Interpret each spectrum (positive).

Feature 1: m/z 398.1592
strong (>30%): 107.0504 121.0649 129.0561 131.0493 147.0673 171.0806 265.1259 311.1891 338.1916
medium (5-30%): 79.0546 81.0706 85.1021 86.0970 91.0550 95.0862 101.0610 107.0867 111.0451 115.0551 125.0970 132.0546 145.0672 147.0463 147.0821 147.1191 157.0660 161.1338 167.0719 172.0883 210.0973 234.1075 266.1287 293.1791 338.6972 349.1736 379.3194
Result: Tentative composition C22H24NO6+. Estimated probability 0.55. Retention 4.7 min.
Peak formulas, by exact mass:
  m/z 293.1791 C20H23NO+•
  m/z 210.0973 C7H16NO6+ loss of C15H8
  m/z 172.0883 C12H12O+•
  m/z 171.0806 C12H11O+
  m/z 131.0493 C9H7O+
  m/z 125.0970 C8H13O+
  m/z 121.0649 C8H9O+
  m/z 115.0551 C9H7+
  m/z 111.0451 C6H7O2+
  m/z 95.0862 C7H11+
  m/z 91.0550 C7H7+
  m/z 85.1021 C6H13+
  m/z 81.0706 C6H9+
  m/z 79.0546 C6H7+

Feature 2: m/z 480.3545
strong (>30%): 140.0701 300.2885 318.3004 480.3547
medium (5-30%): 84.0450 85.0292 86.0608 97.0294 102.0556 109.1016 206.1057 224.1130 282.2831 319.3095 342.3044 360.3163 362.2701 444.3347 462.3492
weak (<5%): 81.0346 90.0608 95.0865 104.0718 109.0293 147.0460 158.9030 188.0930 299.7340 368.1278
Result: Likely formula C24H49NO8 ([M+H]+, ion C24H50NO8+). A better scan would help confirm this. Estimated probability 0.87. Retention 4.6 min.
Peak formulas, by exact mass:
  m/z 480.3547 C24H50NO8+ precursor
  m/z 444.3347 C24H46NO6+ loss of 2 H2O
  m/z 362.2701 C22H36NO3+ loss of C2H14O5
  m/z 318.3004 C18H40NO3+ loss of C6H10O5
  m/z 300.2885 C18H38NO2+ loss of C6H12O6
  m/z 224.1130 C8H18NO6+
  m/z 188.0930 C8H14NO4+
  m/z 140.0701 C7H10NO2+
  m/z 109.1016 C8H13+
  m/z 102.0556 C4H8NO2+
  m/z 97.0294 C5H5O2+
  m/z 95.0865 C7H11+
  m/z 86.0608 C4H8NO+
  m/z 85.0292 C4H5O2+
  m/z 84.0450 C4H6NO+
  m/z 81.0346 C5H5O+

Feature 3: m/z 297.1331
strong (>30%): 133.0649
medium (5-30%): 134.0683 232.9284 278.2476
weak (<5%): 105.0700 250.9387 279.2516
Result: Tentative composition C15H21O6+. Estimated probability 0.87. Retention 4.6 min.
Peak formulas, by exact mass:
  m/z 133.0649 C9H9O+ loss of C6H12O5

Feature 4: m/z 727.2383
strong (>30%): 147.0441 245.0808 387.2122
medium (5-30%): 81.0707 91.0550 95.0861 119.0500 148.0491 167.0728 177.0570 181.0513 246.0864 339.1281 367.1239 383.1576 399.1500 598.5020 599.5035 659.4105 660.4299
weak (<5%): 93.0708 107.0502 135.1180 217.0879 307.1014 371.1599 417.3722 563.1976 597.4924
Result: Tentative composition C40H39O13+. Estimated probability 0.74. Retention 4.7 min.
Candidates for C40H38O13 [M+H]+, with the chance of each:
  COc1cc(C2OC(c3cc(OC)c(O)c(OC)c3)C(COC(=O)C=Cc3ccc(O)cc3)C2COC(=O)C=Cc2ccc(O)cc2)cc(C=O)c1O, p=0.10
  none of these, p=0.90
Peak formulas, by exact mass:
  m/z 387.2122 C30H27+
  m/z 367.1239 C14H23O11+
  m/z 339.1281 C13H23O10+
  m/z 245.0808 C14H13O4+
  m/z 147.0441 C9H7O2+
  m/z 119.0500 C8H7O+
  m/z 107.0502 C7H7O+
  m/z 95.0861 C7H11+
  m/z 91.0550 C7H7+
  m/z 81.0707 C6H9+

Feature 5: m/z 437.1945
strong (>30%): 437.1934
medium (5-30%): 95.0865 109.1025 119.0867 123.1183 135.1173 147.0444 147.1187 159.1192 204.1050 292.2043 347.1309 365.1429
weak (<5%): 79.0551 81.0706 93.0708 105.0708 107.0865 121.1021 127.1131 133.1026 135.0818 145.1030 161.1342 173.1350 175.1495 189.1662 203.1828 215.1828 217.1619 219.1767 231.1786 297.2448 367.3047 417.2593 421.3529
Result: Tentative composition C24H30NaO6+. Retention 4.7 min.

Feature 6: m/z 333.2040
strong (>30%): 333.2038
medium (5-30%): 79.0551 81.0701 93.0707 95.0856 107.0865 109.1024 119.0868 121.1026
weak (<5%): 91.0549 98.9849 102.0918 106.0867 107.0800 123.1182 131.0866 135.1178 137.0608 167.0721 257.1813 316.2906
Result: Tentative composition C18H30NaO4+. Estimated probability 0.56. Retention 4.6 min.
Peak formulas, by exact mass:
  m/z 333.2038 C18H30NaO4+ precursor
  m/z 137.0608 C8H9O2+ loss of C10H21NaO2
  m/z 135.1178 C10H15+ loss of C8H15NaO4
  m/z 107.0865 C8H11+
  m/z 95.0856 C7H11+
  m/z 93.0707 C7H9+
  m/z 91.0549 C7H7+
  m/z 81.0701 C6H9+
  m/z 79.0551 C6H7+

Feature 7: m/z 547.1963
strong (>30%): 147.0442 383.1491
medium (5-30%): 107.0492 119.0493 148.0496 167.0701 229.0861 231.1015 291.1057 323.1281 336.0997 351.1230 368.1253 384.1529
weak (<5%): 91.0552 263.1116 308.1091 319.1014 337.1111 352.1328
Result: Likely formula C31H30O9 ([M+H]+, ion C31H31O9+). Estimated probability 0.75. Retention 4.6 min.
Peak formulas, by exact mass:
  m/z 383.1491 C22H23O6+ loss of C9H8O3
  m/z 351.1230 C21H19O5+ loss of C10H12O4
  m/z 323.1281 C20H19O4+
  m/z 231.1015 C14H15O3+
  m/z 229.0861 C14H13O3+
  m/z 167.0701 C9H11O3+
  m/z 147.0442 C9H7O2+
  m/z 119.0493 C8H7O+
  m/z 107.0492 C7H7O+

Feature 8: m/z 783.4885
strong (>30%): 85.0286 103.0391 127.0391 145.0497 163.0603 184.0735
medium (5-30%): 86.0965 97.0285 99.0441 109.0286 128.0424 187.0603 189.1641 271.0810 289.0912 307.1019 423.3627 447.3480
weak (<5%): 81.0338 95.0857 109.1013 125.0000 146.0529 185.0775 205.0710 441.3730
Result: Small ions: 103.0391 C4H7O3+, 86.0965 C5H12N+, 85.0286 C4H5O2+. Retention 4.6 min.

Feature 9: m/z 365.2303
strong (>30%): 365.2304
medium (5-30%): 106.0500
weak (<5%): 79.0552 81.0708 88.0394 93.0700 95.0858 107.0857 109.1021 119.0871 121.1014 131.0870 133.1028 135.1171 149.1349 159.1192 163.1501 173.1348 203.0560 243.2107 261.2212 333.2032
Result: The ion is C19H34NaO5+. Another ion of the same compound would help confirm this. Retention 4.7 min.

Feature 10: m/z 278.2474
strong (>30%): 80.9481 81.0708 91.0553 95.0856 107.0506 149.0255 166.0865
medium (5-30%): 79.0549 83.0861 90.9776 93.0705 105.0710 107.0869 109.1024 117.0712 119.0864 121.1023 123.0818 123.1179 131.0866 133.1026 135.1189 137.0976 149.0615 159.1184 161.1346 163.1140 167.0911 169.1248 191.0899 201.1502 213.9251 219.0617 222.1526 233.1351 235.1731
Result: Small ions: 119.0864 C9H11+, 95.0856 C7H11+, 93.0705 C7H9+, 83.0861 C6H11+, 81.0708 C6H9+, 79.0549 C6H7+. Retention 4.6 min.

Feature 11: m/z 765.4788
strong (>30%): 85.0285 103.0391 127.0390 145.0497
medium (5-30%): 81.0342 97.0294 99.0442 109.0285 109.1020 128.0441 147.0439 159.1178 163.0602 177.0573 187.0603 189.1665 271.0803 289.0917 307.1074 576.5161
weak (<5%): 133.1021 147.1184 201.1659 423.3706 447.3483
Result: Likely formula C42H68O12 ([M+H]+, ion C42H69O12+). Estimated probability 0.90. Retention 4.6 min.
Peak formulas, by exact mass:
  m/z 289.0917 C12H17O8+
  m/z 271.0803 C12H15O7+
  m/z 187.0603 C8H11O5+
  m/z 163.0602 C6H11O5+
  m/z 159.1178 C12H15+
  m/z 147.0439 C9H7O2+
  m/z 145.0497 C6H9O4+
  m/z 127.0390 C6H7O3+
  m/z 109.1020 C8H13+
  m/z 109.0285 C6H5O2+
  m/z 103.0391 C4H7O3+
  m/z 99.0442 C5H7O2+
  m/z 97.0294 C5H5O2+
  m/z 85.0285 C4H5O2+
  m/z 81.0342 C5H5O+

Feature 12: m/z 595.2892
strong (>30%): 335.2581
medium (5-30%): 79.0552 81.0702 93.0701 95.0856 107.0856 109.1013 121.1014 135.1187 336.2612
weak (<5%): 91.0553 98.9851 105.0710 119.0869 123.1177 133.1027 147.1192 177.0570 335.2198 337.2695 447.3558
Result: Probably LPI 18:3, C27H47O12P, as [M+H]+. Estimated probability 0.72. Retention 4.7 min.
Peak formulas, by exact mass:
  m/z 335.2581 C21H35O3+
  m/z 121.1014 C9H13+
  m/z 109.1013 C8H13+
  m/z 107.0856 C8H11+
  m/z 105.0710 C8H9+
  m/z 98.9851 H4O4P+
  m/z 95.0856 C7H11+
  m/z 93.0701 C7H9+
  m/z 91.0553 C7H7+
  m/z 81.0702 C6H9+
  m/z 79.0552 C6H7+

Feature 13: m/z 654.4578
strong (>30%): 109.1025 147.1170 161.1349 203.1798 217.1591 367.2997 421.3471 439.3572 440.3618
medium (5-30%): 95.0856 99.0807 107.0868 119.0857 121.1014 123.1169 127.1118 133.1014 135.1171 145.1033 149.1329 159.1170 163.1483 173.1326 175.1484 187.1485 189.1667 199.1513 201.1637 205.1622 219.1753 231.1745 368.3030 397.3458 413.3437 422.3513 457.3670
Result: Likely formula C36H60O9 ([M+NH4]+, ion C36H64NO9+). Estimated probability 0.98. Retention 4.7 min.
Peak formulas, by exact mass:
  m/z 457.3670 C30H49O3+ loss of C6H15NO6
  m/z 413.3437 C28H45O2+
  m/z 397.3458 C28H45O+
  m/z 231.1745 C16H23O+
  m/z 219.1753 C15H23O+
  m/z 217.1591 C15H21O+
  m/z 203.1798 C15H23+
  m/z 201.1637 C15H21+
  m/z 187.1485 C14H19+
  m/z 175.1484 C13H19+
  m/z 173.1326 C13H17+
  m/z 163.1483 C12H19+
  m/z 159.1170 C12H15+
  m/z 149.1329 C11H17+
  m/z 147.1170 C11H15+
  m/z 135.1171 C10H15+
  m/z 133.1014 C10H13+
  m/z 127.1118 C8H15O+
  m/z 123.1169 C9H15+
  m/z 121.1014 C9H13+
  m/z 119.0857 C9H11+
  m/z 99.0807 C6H11O+
  m/z 95.0856 C7H11+

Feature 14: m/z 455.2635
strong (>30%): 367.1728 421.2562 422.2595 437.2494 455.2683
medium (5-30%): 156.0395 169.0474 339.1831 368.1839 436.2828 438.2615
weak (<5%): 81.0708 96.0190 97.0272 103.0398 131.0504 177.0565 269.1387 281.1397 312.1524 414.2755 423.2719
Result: Tentative composition C22H40NaO8+. Retention 4.6 min.

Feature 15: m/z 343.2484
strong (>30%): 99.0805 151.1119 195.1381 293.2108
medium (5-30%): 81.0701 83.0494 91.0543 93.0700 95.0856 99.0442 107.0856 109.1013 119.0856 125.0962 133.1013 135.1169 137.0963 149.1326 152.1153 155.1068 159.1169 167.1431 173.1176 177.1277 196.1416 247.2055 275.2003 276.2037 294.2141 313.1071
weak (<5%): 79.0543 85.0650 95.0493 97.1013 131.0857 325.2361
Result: A weak lead: FA 18:2;O3 methyl ester, C19H34O5, [M+H]+. Estimated probability 0.51. Retention 4.7 min.
Peak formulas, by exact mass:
  m/z 325.2361 C19H33O4+ loss of H2O
  m/z 293.2108 C18H29O3+ loss of CH6O2
  m/z 275.2003 C18H27O2+ loss of CH8O3
  m/z 247.2055 C17H27O+ loss of C2H8O4
  m/z 195.1381 C12H19O2+ loss of C7H16O3
  m/z 177.1277 C12H17O+ loss of C7H18O4
  m/z 173.1176 C9H17O3+ loss of C10H18O2
  m/z 167.1431 C11H19O+ loss of C8H16O4
  m/z 159.1169 C12H15+ loss of C7H20O5
  m/z 155.1068 C9H15O2+ loss of C10H20O3
  m/z 151.1119 C10H15O+ loss of C9H20O4
  m/z 149.1326 C11H17+ loss of C8H18O5
  m/z 137.0963 C9H13O+
  m/z 135.1169 C10H15+
  m/z 133.1013 C10H13+
  m/z 131.0857 C10H11+
  m/z 125.0962 C8H13O+
  m/z 119.0856 C9H11+
  m/z 109.1013 C8H13+
  m/z 107.0856 C8H11+
  m/z 99.0805 C6H11O+
  m/z 99.0442 C5H7O2+
  m/z 97.1013 C7H13+
  m/z 95.0856 C7H11+
  m/z 95.0493 C6H7O+
  m/z 93.0700 C7H9+
  m/z 91.0543 C7H7+
  m/z 85.0650 C5H9O+
  m/z 83.0494 C5H7O+
  m/z 81.0701 C6H9+
  m/z 79.0543 C6H7+

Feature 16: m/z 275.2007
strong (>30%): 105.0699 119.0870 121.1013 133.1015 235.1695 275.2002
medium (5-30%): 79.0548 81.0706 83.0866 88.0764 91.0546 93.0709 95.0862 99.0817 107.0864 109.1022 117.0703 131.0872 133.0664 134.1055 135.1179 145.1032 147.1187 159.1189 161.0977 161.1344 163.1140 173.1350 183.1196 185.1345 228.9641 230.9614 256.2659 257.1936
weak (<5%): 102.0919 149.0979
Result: Likely formula C18H28O3 ([M+H-H2O]+, ion C18H27O2+). A better scan would help confirm this. Estimated probability 0.78. Retention 4.6 min.
Peak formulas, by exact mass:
  m/z 275.2002 C18H27O2+ precursor
  m/z 235.1695 C15H23O2+ loss of C3H4
  m/z 135.1179 C10H15+ loss of C8H12O2
  m/z 133.1015 C10H13+ loss of C8H14O2
  m/z 121.1013 C9H13+ loss of C9H14O2
  m/z 117.0703 C9H9+ loss of C9H18O2
  m/z 109.1022 C8H13+ loss of C10H14O2
  m/z 107.0864 C8H11+ loss of C10H16O2
  m/z 105.0699 C8H9+ loss of C10H18O2
  m/z 95.0862 C7H11+ loss of C11H16O2
  m/z 93.0709 C7H9+ loss of C11H18O2
  m/z 91.0546 C7H7+ loss of C11H20O2
  m/z 81.0706 C6H9+ loss of C12H18O2
  m/z 79.0548 C6H7+ loss of C12H20O2

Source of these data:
Species: Zea mays with Bacillus subtilis
Acquired on: Q-Exactive
Preparation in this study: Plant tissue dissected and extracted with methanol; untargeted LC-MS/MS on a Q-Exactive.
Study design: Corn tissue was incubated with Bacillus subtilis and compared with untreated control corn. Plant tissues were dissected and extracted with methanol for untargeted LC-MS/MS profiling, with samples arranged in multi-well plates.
Extract: methanol
Material: corn plant tissue
Treatment: Bacillus subtilis inoculation
Study: Corn-Bacillus Interaction V
